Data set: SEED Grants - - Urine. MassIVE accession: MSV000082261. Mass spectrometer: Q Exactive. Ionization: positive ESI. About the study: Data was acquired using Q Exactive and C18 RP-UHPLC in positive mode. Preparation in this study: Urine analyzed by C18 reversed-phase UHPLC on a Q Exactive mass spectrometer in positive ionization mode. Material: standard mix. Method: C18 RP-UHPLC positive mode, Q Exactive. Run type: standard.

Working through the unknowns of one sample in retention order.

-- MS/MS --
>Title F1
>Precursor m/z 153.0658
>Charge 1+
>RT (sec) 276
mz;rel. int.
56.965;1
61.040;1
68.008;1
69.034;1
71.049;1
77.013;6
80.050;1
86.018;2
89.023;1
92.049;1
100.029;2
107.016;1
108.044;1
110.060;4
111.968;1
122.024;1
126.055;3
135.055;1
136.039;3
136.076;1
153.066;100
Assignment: [M+H]+ of C7H8N2O2, probably N1-Methyl-2-pyridone-5-carboxamide, Cn1cc(C(N)=O)ccc1=O. Estimated probability 0.86.
Assigned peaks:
- 69.034: C4H5O+ loss of C3H4N2O
- 71.049: C4H7O+ loss of C3H2N2O
- 77.013: C4HN2+ loss of C3H8O2
- 80.050: C5H6N+ loss of C2H3NO2
- 92.049: C6H6N+ loss of CH3NO2
- 108.044: C6H6NO+ loss of CH3NO
- 110.060: C6H8NO+ loss of HNCO
- 122.024: C6H4NO2+ loss of CH5N
- 126.055: C6H8NO2+ loss of HCN
- 135.055: C7H7N2O+ loss of H2O
- 136.039: C7H6NO2+ loss of NH3
- 153.066: C7H9N2O2+ precursor
Possible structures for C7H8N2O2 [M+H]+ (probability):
- 0.86 N1-Methyl-2-pyridone-5-carboxamide, Cn1cc(C(N)=O)ccc1=O
- 0.14 not listed

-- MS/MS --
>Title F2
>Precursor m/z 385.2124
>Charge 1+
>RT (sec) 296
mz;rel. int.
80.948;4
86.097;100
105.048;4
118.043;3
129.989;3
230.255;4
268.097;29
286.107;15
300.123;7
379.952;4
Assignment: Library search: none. Ranked ion formulas (unconfirmed): C22H29N2O4+, score 0.20. Fragments with one fitting formula: 86.097 C5H12N+.

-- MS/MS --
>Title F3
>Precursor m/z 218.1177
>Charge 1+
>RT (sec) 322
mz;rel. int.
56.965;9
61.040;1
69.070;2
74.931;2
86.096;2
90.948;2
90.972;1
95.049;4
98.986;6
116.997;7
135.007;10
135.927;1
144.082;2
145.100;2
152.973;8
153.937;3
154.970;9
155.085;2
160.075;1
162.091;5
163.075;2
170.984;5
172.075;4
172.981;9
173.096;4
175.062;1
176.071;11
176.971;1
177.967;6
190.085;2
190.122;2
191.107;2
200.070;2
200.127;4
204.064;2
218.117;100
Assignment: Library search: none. Formula: undetermined. Mass differences fit CO to 190.122, C3H6 to 176.071, CH3NO to 173.096, C2H6O to 172.075. Fragments with one fitting formula: 155.085 C12H11+, 145.100 C11H13+, 95.049 C6H7O+, 86.096 C5H12N+, 69.070 C5H9+.

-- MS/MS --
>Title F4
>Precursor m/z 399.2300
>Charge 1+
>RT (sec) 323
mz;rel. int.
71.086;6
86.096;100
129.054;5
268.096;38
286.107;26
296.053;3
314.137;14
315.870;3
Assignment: Tentative composition C20H35N2O4S+. Another ion of the same compound would help confirm this. Estimated probability 0.70.
Assigned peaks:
- 71.086: C5H11+
- 86.096: C5H12N+
- 129.054: C6H9O3+

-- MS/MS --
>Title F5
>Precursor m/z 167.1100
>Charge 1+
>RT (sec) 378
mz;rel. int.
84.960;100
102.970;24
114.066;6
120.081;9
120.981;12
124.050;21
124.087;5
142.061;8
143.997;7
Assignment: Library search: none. Formula: undetermined.

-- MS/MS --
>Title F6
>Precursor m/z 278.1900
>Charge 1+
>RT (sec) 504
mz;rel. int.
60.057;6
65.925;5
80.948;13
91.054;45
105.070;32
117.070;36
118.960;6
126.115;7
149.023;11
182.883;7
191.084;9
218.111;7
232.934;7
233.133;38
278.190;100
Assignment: Ion formula C20H24N+; adduct and structure open. Likely class: Dibenzocycloheptenes. This scan alone may not settle the call. Estimated probability 0.98.
Assigned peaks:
- 91.054: C7H7+
- 105.070: C8H9+
- 117.070: C9H9+
- 233.133: C18H17+ loss of C2H7N
- 278.190: C20H24N+ precursor

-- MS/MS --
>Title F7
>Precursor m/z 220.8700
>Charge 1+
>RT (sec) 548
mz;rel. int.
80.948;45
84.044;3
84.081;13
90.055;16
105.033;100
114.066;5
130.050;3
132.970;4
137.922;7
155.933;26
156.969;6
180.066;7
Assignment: Likely inorganic or metal-containing ion. Estimated probability 0.80.

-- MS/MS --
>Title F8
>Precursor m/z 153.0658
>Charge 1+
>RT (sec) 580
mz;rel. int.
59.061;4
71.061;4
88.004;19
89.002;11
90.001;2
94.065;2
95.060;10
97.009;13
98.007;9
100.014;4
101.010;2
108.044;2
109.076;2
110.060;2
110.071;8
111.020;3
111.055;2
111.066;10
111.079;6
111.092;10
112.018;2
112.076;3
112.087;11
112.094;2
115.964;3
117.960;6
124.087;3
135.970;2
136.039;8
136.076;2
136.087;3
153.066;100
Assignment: Likely formula C7H8N2O2 ([M+H]+, ion C7H9N2O2+).

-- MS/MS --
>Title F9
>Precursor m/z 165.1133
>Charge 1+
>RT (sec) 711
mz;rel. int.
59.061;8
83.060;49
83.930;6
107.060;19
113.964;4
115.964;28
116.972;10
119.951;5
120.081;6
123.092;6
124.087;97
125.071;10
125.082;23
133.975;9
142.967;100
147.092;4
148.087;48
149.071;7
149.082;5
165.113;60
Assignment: Tentative composition C8H13N4+. Estimated probability 0.80.
Assigned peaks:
- 59.061: C2H7N2+
- 83.060: C4H7N2+ loss of C4H6N2
- 107.060: C6H7N2+ loss of C2H6N2
- 123.092: C7H11N2+ loss of CH2N2
- 124.087: C6H10N3+ loss of C2H3N
- 125.082: C5H9N4+ loss of C3H4
- 148.087: C8H10N3+ loss of NH3
- 149.082: C7H9N4+ loss of CH4
- 165.113: C8H13N4+ precursor
